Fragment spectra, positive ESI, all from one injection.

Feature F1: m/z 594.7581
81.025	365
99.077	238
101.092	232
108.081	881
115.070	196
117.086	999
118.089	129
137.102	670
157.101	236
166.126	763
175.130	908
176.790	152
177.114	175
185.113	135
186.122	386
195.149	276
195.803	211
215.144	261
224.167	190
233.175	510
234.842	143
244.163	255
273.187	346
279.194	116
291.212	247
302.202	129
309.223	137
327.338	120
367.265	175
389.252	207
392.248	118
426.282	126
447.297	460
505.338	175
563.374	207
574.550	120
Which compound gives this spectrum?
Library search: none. Formula: undetermined. Fragments with one fitting formula: 157.101 C12H13+, 108.081 C7H10N+. Retention time: 6.9 min.

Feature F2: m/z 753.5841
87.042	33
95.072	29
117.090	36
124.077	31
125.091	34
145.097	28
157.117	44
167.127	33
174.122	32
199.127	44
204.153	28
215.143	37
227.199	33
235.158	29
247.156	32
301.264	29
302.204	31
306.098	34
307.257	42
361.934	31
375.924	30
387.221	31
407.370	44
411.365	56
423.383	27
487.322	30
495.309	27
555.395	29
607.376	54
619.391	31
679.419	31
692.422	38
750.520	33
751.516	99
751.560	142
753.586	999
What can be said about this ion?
Tentative composition C40H82NO11+. What was isolated is the M+1 isotope of that ion. Retention time: 6.4 min.

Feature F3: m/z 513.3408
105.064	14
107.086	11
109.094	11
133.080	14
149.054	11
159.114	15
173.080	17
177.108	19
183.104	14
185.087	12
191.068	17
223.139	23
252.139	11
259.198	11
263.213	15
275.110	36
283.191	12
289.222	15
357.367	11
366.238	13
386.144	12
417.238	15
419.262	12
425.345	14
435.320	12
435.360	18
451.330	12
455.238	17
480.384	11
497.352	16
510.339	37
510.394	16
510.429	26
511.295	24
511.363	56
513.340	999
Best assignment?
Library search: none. Formula: undetermined. Fragments with one fitting formula: 107.086 C8H11+, 105.064 C3H9N2O2+. Retention time: 5.4 min.

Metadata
Organism: Homo sapiens
Acquired on: maXis
Clinical group: healthy
Material: skin
Title: DrugMetabolism
